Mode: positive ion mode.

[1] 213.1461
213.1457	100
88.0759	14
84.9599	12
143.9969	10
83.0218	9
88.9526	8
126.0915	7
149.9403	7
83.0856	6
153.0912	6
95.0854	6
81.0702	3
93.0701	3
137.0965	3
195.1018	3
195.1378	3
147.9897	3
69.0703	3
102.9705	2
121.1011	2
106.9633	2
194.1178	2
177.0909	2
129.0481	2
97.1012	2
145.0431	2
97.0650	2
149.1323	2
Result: Best ion formula, uncertain: C10H22NaO3+. This ion alone may not settle the call. Eluted at 3.5 min.

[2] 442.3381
59.0497	100	C3H7O+
117.0911	36	C6H13O2+
175.1332	13	C9H19O3+
57.0341	7	C3H5O+
425.3102	5	C21H45O8+ (loss of NH3)
233.1746	4	C12H25O4+
Result: Likely PPG (7), CC(O)COC(C)COC(C)COC(C)COC(C)COC(C)COC(C)CO (C21H44O8, [M+NH4]+). Class: Organooxygen compounds. (p = 0.86). Eluted at 3.5 min.
Candidates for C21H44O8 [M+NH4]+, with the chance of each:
- PPG (7), CC(O)COC(C)COC(C)COC(C)COC(C)COC(C)COC(C)CO 0.86
- CC(O)COCC(C)OCC(C)OCC(C)OCC(C)OCC(C)OCC(C)O 0.03
- none of these 0.11

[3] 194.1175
194.1177	100	precursor
135.0441	48	C8H7O2+ (loss of C3H9N)
58.0657	15	C3H8N+
89.0598	7
138.0665	4
133.0858	2
109.9588	2
136.0474	2
111.9683	2
Result: [M]+ of C11H16NO2; best candidate, uncertain: (4-carboxyphenyl)methyl-trimethylazanium, C[N+](C)(C)Cc1ccc(C(=O)O)cc1. (p = 0.55). Eluted at 3.5 min.
Candidates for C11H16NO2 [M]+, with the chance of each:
- (4-carboxyphenyl)methyl-trimethylazanium, C[N+](C)(C)Cc1ccc(C(=O)O)cc1 0.55
- (3-carboxyphenyl)methyl-trimethylazanium, C[N+](C)(C)Cc1cccc(C(=O)O)c1 0.06
- none of these 0.39

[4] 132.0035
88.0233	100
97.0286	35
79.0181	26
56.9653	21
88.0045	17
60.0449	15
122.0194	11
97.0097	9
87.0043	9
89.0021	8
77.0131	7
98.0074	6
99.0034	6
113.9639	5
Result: No annotation. Eluted at 3.5 min.

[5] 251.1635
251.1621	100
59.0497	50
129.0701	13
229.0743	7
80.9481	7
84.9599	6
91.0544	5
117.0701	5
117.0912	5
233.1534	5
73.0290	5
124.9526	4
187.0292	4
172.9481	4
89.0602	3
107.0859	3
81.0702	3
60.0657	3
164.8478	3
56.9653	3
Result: Formula candidates: C15H23O3+, score 0.81. If C15H23O3+: main product ions: 233.1534 C15H21O2+, 129.0701 C10H9+, 117.0912 C6H13O2+, 117.0701 C9H9+, 107.0859 C8H11+, 91.0544 C7H7+, 81.0702 C6H9+, 73.0290 C3H5O2+, 59.0497 C3H7O+. Eluted at 3.5 min.

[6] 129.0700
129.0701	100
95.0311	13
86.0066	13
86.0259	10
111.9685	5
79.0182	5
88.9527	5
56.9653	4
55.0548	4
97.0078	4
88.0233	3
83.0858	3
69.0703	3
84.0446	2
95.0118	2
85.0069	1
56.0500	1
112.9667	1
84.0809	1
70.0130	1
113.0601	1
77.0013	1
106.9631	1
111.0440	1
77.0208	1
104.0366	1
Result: Best ion formula, uncertain: C10H9+. Eluted at 3.5 min.

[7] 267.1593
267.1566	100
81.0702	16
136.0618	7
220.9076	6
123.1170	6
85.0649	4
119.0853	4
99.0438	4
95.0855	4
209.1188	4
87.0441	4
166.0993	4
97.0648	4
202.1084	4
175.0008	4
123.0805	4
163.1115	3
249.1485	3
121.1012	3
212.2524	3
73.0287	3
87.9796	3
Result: Neutral losses: H2O to 249.1485, C6H10O4 to 121.1012. Small ions: 123.1170 C9H15+, 121.1012 C9H13+, 119.0853 C9H11+, 95.0855 C7H11+, 87.0441 C4H7O2+, 81.0702 C6H9+, 73.0287 C3H5O2+. Eluted at 3.5 min.

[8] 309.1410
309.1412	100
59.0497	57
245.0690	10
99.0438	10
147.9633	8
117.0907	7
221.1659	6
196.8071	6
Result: Small ions: 59.0497 C3H7O+. Formula candidates: C10H21N4O7+, score 0.10. Eluted at 3.5 min.

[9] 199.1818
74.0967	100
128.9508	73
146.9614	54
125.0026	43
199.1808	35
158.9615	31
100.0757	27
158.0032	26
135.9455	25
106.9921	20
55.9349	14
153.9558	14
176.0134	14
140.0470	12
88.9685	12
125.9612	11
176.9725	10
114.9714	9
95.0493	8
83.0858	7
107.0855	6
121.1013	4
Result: Best ion formula, uncertain: C11H23N2O+. This spectrum alone may not be enough to confirm it. Some main peaks are unassigned, so the spectrum may be mixed. Eluted at 3.5 min.

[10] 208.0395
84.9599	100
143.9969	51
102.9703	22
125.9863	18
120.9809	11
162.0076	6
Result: Reads as calcium adduct ion (CaC7H10N3O2+). (p = 0.80). Eluted at 3.6 min.

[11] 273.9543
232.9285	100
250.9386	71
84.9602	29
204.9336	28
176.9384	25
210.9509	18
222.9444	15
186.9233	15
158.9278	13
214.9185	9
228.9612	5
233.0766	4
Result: Reads as inorganic or metal-containing ion. (p = 0.80). Eluted at 3.6 min.

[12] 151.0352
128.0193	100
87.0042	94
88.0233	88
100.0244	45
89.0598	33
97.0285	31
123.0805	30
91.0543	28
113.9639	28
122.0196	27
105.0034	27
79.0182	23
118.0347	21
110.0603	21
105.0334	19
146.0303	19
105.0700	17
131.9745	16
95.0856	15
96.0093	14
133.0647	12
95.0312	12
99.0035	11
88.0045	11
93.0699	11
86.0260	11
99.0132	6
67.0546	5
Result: Small ions: 67.0546 C5H7+. Eluted at 3.6 min.

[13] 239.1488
89.0599	100	C4H9O2+
123.0805	43	C8H11O+
133.0860	30	C6H13O3+
121.1016	17	C9H13+
163.0755	9
105.0337	7	C7H5O+
109.1013	7	C8H13+
59.0496	6	C3H7O+
73.0289	6	C3H5O2+
195.1228	6	C8H19O5+ (loss of C2H4O)
109.0647	6	C7H9O+
179.1059	6
163.1120	5
193.0032	5
145.1021	5
181.9836	5
95.0859	5	C7H11+
142.8294	4
97.0650	4	C6H9O+
Result: [M+H]+ of C10H22O6; best candidate, uncertain: pentaethylene glycol, OCCOCCOCCOCCOCCO. (p = 0.57). Eluted at 3.6 min.
Candidates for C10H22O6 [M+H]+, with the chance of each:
- pentaethylene glycol, OCCOCCOCCOCCOCCO 0.57
- none of these 0.43

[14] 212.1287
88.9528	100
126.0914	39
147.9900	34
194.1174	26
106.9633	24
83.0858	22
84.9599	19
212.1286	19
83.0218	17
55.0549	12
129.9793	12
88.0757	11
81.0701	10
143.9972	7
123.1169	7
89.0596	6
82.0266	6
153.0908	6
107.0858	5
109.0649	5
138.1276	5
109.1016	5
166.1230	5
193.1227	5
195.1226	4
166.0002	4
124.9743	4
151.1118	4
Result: Best ion formula, uncertain: C11H18NO3+. Some main peaks are unassigned, so the spectrum may be mixed. Eluted at 3.6 min.

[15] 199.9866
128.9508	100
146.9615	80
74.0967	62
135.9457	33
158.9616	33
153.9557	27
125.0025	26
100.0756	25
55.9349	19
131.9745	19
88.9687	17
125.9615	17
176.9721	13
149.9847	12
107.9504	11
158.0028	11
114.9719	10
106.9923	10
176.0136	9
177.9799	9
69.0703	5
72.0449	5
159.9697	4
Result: Reads as inorganic or metal-containing ion. (p = 0.80). Eluted at 3.6 min.

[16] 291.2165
57.0340	100	C3H5O+
59.0497	25	C3H7O+
157.1224	17	C9H17O2+
115.0753	14	C6H11O2+
99.0805	12	C6H11O+
123.1170	5	C9H15+
233.0135	4
Result: Tentatively C=CCOCC(C)OCC(C)OCC(C)OCC(C)O or a related isomer (C15H30O5, [M+H]+). (p = 0.51). Eluted at 3.7 min.
Candidates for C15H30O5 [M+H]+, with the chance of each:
- C=CCOCC(C)OCC(C)OCC(C)OCC(C)O 0.40
- 2-[2-[2-(2-prop-2-enoxypropoxy)propoxy]propoxy]propan-1-ol, C=CCOC(C)COC(C)COC(C)COC(C)CO 0.18
- none of these 0.42

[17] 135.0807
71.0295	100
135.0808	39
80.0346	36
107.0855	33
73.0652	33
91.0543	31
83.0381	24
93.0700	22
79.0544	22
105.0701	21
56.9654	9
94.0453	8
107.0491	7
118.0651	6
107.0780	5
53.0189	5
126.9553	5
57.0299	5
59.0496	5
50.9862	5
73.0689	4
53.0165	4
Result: Composition C9H11O+; not identified further. Eluted at 3.7 min.

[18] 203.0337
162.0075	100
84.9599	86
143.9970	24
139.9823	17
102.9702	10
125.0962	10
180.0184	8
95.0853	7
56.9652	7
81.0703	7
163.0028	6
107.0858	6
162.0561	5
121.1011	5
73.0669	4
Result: Reads as calcium adduct ion (CaC5H11N2O4+). (p = 0.66). Eluted at 3.7 min.

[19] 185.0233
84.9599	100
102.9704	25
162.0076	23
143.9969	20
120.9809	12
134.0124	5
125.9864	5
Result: Reads as calcium adduct ion (CaC5H9N2O3+). (p = 0.93). Eluted at 3.7 min.

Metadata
Acquired on: Q Exactive
Run details: method: C18 positive ESI, Q Exactive; run type: blank
Data set: Amerindians UrbanizationGradient
Repository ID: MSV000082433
